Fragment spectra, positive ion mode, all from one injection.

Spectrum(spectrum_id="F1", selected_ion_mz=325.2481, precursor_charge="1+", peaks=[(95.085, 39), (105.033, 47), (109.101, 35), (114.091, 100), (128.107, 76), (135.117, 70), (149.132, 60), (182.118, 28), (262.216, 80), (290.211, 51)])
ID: Tentative composition C18H33N2O3+. A better scan would help confirm this. Elutes at 15.4 min.
Peak formulas, by exact mass: 290.211: C18H28NO2+; 262.216: C17H28NO+; 182.118: C10H16NO2+; 149.132: C11H17+; 135.117: C10H15+; 128.107: C7H14NO+; 114.091: C6H12NO+; 109.101: C8H13+; 105.033: C7H5O+; 95.085: C7H11+

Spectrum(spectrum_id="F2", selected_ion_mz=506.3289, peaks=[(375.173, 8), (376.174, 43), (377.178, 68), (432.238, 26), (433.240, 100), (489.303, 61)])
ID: Losses from the precursor: NH3 to 489.303. Tentative formulas, best first: C29H48NO4S+, score 0.68; C23H49NNaO9+, score 0.24. Under C29H48NO4S+: main product ions: 489.303 C29H45O4S+, 433.240 C25H37O4S+, 377.178 C21H29O4S+. Elutes at 15.4 min.

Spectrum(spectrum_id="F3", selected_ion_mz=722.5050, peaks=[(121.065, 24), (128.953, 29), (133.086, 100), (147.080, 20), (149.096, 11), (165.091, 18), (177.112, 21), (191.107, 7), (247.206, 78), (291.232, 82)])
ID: [M+NH4]+ of C37H68O12; a weak lead is CCCCCCCCCc1ccc(OCCOCCOCCOCCOCCOCCOCCOCCOCCOCCOCCO)cc1 or something close to it. Elutes at 15.5 min.
Peak formulas, by exact mass: 291.232: C19H31O2+; 247.206: C17H27O+; 191.107: C12H15O2+; 177.112: C8H17O4+; 165.091: C10H13O2+; 149.096: C10H13O+; 147.080: C10H11O+; 133.086: C6H13O3+; 121.065: C8H9O+
Ranked candidates for C37H68O12 [M+NH4]+: CCCCCCCCCc1ccc(OCCOCCOCCOCCOCCOCCOCCOCCOCCOCCOCCO)cc1, p=39%; CCCCCCC(C)(C)c1ccc(OCCOCCOCCOCCOCCOCCOCCOCCOCCOCCOCCO)cc1, p=5%; CCC(C)CCC(CC)c1ccc(OCCOCCOCCOCCOCCOCCOCCOCCOCCOCCOCCO)cc1, p=5%; CCCCCC(C)(CC)c1ccc(OCCOCCOCCOCCOCCOCCOCCOCCOCCOCCOCCO)cc1, p=4%; none of these, p=47%

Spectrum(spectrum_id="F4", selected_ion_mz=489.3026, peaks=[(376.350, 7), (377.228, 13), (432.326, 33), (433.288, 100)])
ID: Tentative composition C29H44O4P+. What was isolated is the M+2 isotope of that ion. Elutes at 15.6 min.

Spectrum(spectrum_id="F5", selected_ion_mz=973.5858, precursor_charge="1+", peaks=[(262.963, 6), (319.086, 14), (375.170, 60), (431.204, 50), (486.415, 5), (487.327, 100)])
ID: Tentative composition C58H87O8P2+. A better scan would help confirm this. Elutes at 15.7 min.
Peak formulas, by exact mass: 319.086: C13H21O5P2+
Ranked candidates for C29H43O4P [2M+H]+: CC(C)(C)c1cc2c(c(C(C)(C)C)c1)OP(=O)(O)Oc1c(cc(C(C)(C)C)cc1C(C)(C)C)C2, p=30%; none of these, p=70%

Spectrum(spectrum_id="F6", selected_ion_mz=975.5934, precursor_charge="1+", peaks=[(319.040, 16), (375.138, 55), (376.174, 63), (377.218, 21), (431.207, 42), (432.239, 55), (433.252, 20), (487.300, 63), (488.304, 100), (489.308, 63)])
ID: Tentative composition C58H87O8P2+. What was isolated is the M+2 isotope of that ion. Elutes at 15.8 min.

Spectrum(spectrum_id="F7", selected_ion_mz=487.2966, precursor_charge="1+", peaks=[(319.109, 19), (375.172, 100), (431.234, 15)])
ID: [M+H]+ of C29H43O4P; best candidate, uncertain: CC(C)(C)c1cc2c(c(C(C)(C)C)c1)OP(=O)(O)Oc1c(cc(C(C)(C)C)cc1C(C)(C)C)C2. Class: Organic phosphoric acids and derivatives. Elutes at 15.8 min.
Peak formulas, by exact mass: 431.234: C25H36O4P+; 375.172: C21H28O4P+; 319.109: C17H20O4P+
Ranked candidates for C29H43O4P [M+H]+: CC(C)(C)c1cc2c(c(C(C)(C)C)c1)OP(=O)(O)Oc1c(cc(C(C)(C)C)cc1C(C)(C)C)C2, p=54%; CC(C)(C)c1ccc2c(C(C)(C)C)c1Cc1c(C(C)(C)C)ccc(c1C(C)(C)C)OP(=O)(O)O2, p=4%; COP1(=O)Oc2c(cc(C(C)(C)C)cc2C(C)(C)C)-c2cc(C(C)(C)C)cc(C(C)(C)C)c2O1, p=4%; CC(C)(C)c1cc2c(c(C(C)(C)C)c1)Cc1c(cc(C(C)(C)C)cc1C(C)(C)C)OP(=O)(O)O2, p=4%; none of these, p=34%

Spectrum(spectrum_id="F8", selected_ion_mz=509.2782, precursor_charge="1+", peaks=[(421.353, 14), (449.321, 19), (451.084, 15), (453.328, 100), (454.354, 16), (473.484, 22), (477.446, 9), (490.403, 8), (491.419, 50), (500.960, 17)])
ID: Tentative composition C29H43NaO4P+. This ion alone may not settle the call. Elutes at 16.0 min.

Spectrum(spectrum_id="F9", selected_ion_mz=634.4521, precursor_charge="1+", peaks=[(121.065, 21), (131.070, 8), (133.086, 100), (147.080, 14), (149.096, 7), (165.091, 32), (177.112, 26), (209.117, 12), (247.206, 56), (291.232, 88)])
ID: [M+NH4]+ of C33H60O10; best candidate, uncertain: Nonoxynol-9, CCCCCCCCCc1ccc(OCCOCCOCCOCCOCCOCCOCCOCCOCCO)cc1. Class: Phenol ethers. Elutes at 16.1 min.
Peak formulas, by exact mass: 291.232: C19H31O2+; 247.206: C17H27O+; 209.117: C12H17O3+; 177.112: C8H17O4+; 165.091: C10H13O2+; 149.096: C10H13O+; 147.080: C10H11O+; 133.086: C6H13O3+; 131.070: C6H11O3+; 121.065: C8H9O+
Ranked candidates for C33H60O10 [M+NH4]+: Nonoxynol-9, CCCCCCCCCc1ccc(OCCOCCOCCOCCOCCOCCOCCOCCOCCO)cc1, p=52%; CCC(C)CCC(CC)c1ccc(OCCOCCOCCOCCOCCOCCOCCOCCOCCO)cc1, p=7%; CCC(C)CC(C)(CC)c1ccc(OCCOCCOCCOCCOCCOCCOCCOCCOCCO)cc1, p=6%; CCCCCCC(C)(C)c1ccc(OCCOCCOCCOCCOCCOCCOCCOCCOCCO)cc1, p=5%; none of these, p=30%

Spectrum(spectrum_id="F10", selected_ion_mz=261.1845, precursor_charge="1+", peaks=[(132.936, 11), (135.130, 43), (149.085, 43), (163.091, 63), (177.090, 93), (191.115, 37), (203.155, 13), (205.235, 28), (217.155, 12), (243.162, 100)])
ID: Tentative composition C17H25O2+. A better scan would help confirm this. Some main peaks are unassigned, so the spectrum may be mixed. Elutes at 16.2 min.

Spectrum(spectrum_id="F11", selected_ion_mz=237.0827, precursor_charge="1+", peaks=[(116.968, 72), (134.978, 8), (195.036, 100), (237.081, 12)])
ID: Likely calcium adduct ion: CaC8H21O3S+. Elutes at 16.2 min.

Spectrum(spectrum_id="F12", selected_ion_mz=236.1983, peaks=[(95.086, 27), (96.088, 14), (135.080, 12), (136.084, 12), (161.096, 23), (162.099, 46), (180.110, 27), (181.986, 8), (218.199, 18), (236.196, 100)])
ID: Tentative composition C13H27NNaO+. This ion alone may not settle the call. Elutes at 16.2 min.

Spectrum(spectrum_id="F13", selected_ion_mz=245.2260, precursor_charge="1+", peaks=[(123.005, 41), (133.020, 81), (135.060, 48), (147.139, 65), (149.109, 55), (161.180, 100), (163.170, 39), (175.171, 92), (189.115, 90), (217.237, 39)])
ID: The ion is C18H29+. A better scan would help confirm this. Some main peaks are unassigned, so the spectrum may be mixed. Elutes at 16.3 min.

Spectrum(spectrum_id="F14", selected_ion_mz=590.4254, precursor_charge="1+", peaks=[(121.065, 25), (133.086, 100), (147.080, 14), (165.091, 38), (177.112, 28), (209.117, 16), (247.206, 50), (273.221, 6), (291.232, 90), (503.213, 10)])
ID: [M+NH4]+ of C31H56O9; a weak lead is CCCCCCCCCc1ccc(OCCOCCOCCOCCOCCOCCOCCOCCO)cc1 or something close to it. Elutes at 16.3 min.
Peak formulas, by exact mass: 291.232: C19H31O2+; 273.221: C19H29O+; 247.206: C17H27O+; 209.117: C12H17O3+; 165.091: C10H13O2+; 147.080: C10H11O+; 121.065: C8H9O+
Ranked candidates for C31H56O9 [M+NH4]+: CCCCCCCCCc1ccc(OCCOCCOCCOCCOCCOCCOCCOCCO)cc1, p=32%; CCCCCCC(C)(C)c1ccc(OCCOCCOCCOCCOCCOCCOCCOCCO)cc1, p=6%; CCC(C)CCC(CC)c1ccc(OCCOCCOCCOCCOCCOCCOCCOCCO)cc1, p=4%; CCCCC(CCCC)c1ccc(OCCOCCOCCOCCOCCOCCOCCOCCO)cc1, p=4%; CCCCCC(C)(CC)c1ccc(OCCOCCOCCOCCOCCOCCOCCOCCO)cc1, p=3%; none of these, p=51%

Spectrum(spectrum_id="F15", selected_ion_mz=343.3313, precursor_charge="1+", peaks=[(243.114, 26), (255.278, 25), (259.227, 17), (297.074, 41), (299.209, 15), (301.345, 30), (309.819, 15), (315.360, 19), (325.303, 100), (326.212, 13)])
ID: Tentative composition C20H43N2O2+. A better scan would help confirm this. Some main peaks are unassigned, so the spectrum may be mixed. Elutes at 16.4 min.

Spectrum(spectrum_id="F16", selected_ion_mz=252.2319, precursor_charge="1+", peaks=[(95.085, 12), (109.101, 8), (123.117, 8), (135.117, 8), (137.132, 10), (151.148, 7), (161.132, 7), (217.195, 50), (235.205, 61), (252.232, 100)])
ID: Likely formula C16H29NO ([M+H]+, ion C16H30NO+). Elutes at 16.4 min.
Peak formulas, by exact mass: 252.232: C16H30NO+ (precursor); 235.205: C16H27O+; 217.195: C16H25+; 151.148: C11H19+; 137.132: C10H17+; 135.117: C10H15+; 123.117: C9H15+; 109.101: C8H13+; 95.085: C7H11+

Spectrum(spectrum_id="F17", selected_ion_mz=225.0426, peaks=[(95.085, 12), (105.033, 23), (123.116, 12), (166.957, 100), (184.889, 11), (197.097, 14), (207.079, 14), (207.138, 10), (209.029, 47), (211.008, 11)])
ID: Not annotated. Elutes at 16.6 min.

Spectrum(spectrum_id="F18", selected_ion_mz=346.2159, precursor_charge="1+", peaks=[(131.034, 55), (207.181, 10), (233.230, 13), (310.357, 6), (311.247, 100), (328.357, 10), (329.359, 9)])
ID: Tentative composition C24H28NO+. A better scan would help confirm this. Some main peaks are unassigned, so the spectrum may be mixed. Elutes at 16.8 min.

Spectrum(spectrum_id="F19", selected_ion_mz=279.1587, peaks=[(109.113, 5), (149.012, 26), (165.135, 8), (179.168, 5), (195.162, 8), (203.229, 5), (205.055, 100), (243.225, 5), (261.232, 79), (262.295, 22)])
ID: The ion is C16H23O4+. A better scan would help confirm this. Some main peaks are unassigned, so the spectrum may be mixed. Elutes at 17.0 min.

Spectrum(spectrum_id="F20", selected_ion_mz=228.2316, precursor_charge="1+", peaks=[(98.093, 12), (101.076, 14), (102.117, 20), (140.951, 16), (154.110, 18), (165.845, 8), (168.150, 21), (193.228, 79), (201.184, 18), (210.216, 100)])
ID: Tentative composition C14H30NO+. A better scan would help confirm this. Some main peaks are unassigned, so the spectrum may be mixed. Elutes at 17.0 min.

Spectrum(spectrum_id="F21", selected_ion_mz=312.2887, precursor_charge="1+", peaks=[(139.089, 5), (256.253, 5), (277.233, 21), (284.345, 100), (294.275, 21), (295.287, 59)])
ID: Tentative composition C19H38NO2+. Some main peaks are unassigned, so the spectrum may be mixed. Elutes at 17.4 min.

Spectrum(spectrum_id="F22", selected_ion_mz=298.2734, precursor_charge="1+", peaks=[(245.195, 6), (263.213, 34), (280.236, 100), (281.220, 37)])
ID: Tentative composition C18H36NO2+. A better scan would help confirm this. Some main peaks are unassigned, so the spectrum may be mixed. Elutes at 17.4 min.

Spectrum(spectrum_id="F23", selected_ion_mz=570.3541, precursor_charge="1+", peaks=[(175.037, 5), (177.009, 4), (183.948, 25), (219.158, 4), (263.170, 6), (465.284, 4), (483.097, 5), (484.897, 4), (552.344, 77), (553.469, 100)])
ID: Tentative composition C30H53NO7P+. Some main peaks are unassigned, so the spectrum may be mixed. Elutes at 17.4 min.

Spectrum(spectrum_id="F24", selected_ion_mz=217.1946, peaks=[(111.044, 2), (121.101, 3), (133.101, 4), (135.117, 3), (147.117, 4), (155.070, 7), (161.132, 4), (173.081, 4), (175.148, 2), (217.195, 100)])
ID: The ion is C16H25+. Elutes at 17.4 min.
Peak formulas, by exact mass: 217.195: C16H25+ (precursor); 175.148: C13H19+; 161.132: C12H17+; 147.117: C11H15+; 135.117: C10H15+; 133.101: C10H13+; 121.101: C9H13+

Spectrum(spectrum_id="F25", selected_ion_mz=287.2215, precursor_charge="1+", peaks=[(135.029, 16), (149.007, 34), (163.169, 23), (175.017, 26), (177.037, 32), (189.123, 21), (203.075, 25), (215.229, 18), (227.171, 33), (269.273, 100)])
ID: Tentative composition C16H31O4+. A better scan would help confirm this. Some main peaks are unassigned, so the spectrum may be mixed. Elutes at 17.5 min.

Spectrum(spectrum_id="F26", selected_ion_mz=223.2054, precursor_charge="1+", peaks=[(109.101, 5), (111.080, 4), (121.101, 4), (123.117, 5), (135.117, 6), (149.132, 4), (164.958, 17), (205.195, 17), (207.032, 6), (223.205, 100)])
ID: Likely formula C15H26O ([M+H]+, ion C15H27O+). Elutes at 17.7 min.
Peak formulas, by exact mass: 223.205: C15H27O+ (precursor); 205.195: C15H25+; 149.132: C11H17+; 135.117: C10H15+; 123.117: C9H15+; 121.101: C9H13+; 111.080: C7H11O+; 109.101: C8H13+

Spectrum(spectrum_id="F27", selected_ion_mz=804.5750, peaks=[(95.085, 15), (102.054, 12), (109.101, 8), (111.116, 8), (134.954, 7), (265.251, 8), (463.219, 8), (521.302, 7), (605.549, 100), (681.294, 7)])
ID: Tentative composition C43H83NO10P+. Elutes at 17.7 min.
Peak formulas, by exact mass: 605.549: C39H73O4+; 111.116: C8H15+; 109.101: C8H13+; 102.054: C4H8NO2+; 95.085: C7H11+

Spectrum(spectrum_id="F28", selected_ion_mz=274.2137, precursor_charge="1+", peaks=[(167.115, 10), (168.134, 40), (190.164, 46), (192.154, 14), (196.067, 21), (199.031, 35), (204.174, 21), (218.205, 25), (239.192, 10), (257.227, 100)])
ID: The ion is C16H29NNaO+. This ion alone may not settle the call. Some main peaks are unassigned, so the spectrum may be mixed. Elutes at 17.8 min.

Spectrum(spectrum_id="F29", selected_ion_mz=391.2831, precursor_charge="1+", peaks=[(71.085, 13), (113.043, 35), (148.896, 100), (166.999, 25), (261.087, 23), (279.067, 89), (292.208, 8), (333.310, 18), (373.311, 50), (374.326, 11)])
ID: Tentative composition C24H39O4+. Some main peaks are unassigned, so the spectrum may be mixed. Elutes at 17.8 min.

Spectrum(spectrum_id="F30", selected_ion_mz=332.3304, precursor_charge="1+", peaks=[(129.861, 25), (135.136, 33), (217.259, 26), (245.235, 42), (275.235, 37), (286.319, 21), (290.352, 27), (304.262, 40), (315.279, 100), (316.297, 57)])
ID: Tentative composition C23H42N+. Elutes at 18.0 min.

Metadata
Organism: Homo sapiens
Acquired on: LTQ Orbitrap Velos
Sample metadata: material: Calu-3 2B4 cells; treatment: mock infection; method: lipidomics, positive mode; time: 7 hours
Data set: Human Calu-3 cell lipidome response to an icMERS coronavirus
